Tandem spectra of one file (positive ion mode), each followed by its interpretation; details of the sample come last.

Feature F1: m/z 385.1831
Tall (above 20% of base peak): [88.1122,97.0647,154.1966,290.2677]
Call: Ion formula probably C17H30NaO8+. This ion alone may not settle the call. Some main peaks are unassigned, so the spectrum may be mixed. The spectrum may be mixed. Retention 5.4 min. Energy setting: 30.

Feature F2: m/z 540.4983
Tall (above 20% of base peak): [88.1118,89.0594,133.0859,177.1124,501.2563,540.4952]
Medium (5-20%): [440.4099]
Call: Ion formula probably C33H66NO4+. This scan alone may not settle the call. (p = 0.88) The spectrum may be mixed. Retention 5.4 min. Energy setting: 30.
Peak assignments: 88.1118: C5H14N+ | 440.4099: C27H54NO3+ | 540.4952: C33H66NO4+ precursor

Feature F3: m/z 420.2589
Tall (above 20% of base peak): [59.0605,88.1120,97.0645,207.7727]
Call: Ion formula probably C20H38NO8+. This scan alone may not settle the call. Some main peaks are unassigned, so the spectrum may be mixed. Retention 5.4 min. Energy setting: 30.

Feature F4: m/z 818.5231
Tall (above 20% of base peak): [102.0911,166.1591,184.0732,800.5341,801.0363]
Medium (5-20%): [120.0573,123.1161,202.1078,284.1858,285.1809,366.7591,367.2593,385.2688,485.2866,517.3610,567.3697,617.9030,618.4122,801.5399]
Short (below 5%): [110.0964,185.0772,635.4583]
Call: By mass alone: 166.1591 C11H20N+, 102.0911 C5H12NO+. Formula: undetermined. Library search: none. The spectrum may be mixed. Retention 5.4 min. Energy setting: 30.

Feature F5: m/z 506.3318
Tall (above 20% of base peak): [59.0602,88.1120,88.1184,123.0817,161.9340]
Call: By mass alone: 88.1120 C5H14N+, 59.0602 C2H7N2+. Formula: undetermined. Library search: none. The spectrum may be mixed. Retention 5.4 min. Energy setting: 30.

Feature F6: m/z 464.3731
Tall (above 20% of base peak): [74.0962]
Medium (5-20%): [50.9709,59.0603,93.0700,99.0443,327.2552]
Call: Ion formula C28H50NO4+; adduct and structure open. This scan alone may not settle the call. (p = 0.96) The spectrum may be mixed. Retention 5.4 min. Energy setting: 30.
Peak assignments: 74.0962: C4H12N+ | 93.0700: C7H9+ | 99.0443: C5H7O2+

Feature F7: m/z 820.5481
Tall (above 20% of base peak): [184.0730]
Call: Likely the lipid PC 38:7;O (C46H78NO9P, [M+H]+). (p = 0.89). Retention 5.4 min. Energy setting: 30.
Peak assignments: 184.0730: C5H15NO4P+

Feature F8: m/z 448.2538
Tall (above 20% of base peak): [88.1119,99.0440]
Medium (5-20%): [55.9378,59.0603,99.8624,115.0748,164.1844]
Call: By mass alone: 115.0748 C6H11O2+, 99.0440 C5H7O2+, 88.1119 C5H14N+, 59.0603 C2H7N2+. Formula: undetermined. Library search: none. The spectrum may be mixed. Retention 5.4 min. Energy setting: 30.

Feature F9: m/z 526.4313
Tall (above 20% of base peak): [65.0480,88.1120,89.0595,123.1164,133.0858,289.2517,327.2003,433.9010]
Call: Ion formula probably C27H60NO8+. (p = 0.52). Retention 5.4 min. Energy setting: 30.
Peak assignments: 123.1164: C9H15+ | 289.2517: C20H33O+ | 327.2003: C14H31O8+

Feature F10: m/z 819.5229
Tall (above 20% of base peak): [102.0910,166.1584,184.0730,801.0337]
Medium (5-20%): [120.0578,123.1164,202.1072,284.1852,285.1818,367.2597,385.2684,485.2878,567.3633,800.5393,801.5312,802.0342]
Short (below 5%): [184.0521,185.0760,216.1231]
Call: By mass alone: 166.1584 C11H20N+, 123.1164 C9H15+, 102.0910 C5H12NO+. Formula: undetermined. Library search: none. The spectrum may be mixed. Retention 5.4 min. Energy setting: 30.

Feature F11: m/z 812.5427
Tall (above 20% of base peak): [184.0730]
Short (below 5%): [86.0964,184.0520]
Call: Ion formula probably C44H79NO10P+. Likely class: Glycerophospholipids. (p = 0.89). Retention 5.4 min. Energy setting: 30.
Peak assignments: 86.0964: C5H12N+ | 184.0730: C5H15NO4P+

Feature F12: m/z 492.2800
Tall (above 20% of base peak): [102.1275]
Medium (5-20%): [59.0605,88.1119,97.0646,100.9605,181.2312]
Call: By mass alone: 102.1275 C6H16N+, 97.0646 C6H9O+, 88.1119 C5H14N+, 59.0605 C2H7N2+. Formula: undetermined. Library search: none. The spectrum may be mixed. Retention 5.4 min. Energy setting: 30.

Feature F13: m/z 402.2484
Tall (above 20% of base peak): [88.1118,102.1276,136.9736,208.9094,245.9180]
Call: Ion formula probably C20H36NO7+. This ion alone may not settle the call. (p = 0.60) The spectrum may be mixed. Retention 5.4 min. Energy setting: 30.
Peak assignments: 88.1118: C5H14N+ | 102.1276: C6H16N+

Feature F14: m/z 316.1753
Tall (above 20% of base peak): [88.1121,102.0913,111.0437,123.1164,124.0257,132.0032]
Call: Ion formula probably C15H26NO6+. This scan alone may not settle the call. (p = 0.83) The spectrum may be mixed. Retention 5.4 min. Energy setting: 30.
Peak assignments: 88.1121: C5H14N+ | 102.0913: C5H12NO+ | 111.0437: C6H7O2+ | 123.1164: C9H15+

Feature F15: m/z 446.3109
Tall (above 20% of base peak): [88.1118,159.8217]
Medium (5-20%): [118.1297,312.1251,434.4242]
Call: By mass alone: 88.1118 C5H14N+. Candidate ion formulas, none certain: C23H44NO7+ 0.16. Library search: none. The spectrum may be mixed. Retention 5.4 min. Energy setting: 30.

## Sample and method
Source: Caenorhabditis elegans
MS platform: Thermo Orbitrap ID-X Tribrid
Method: positive mode lipidomics, C18
Time: day 1 adult
Material: whole worms (day 1 adults)
Medium: NGM plates with OP50, 51 mM NaCl
Genotype: osm-8(dr170) mutant
Sample: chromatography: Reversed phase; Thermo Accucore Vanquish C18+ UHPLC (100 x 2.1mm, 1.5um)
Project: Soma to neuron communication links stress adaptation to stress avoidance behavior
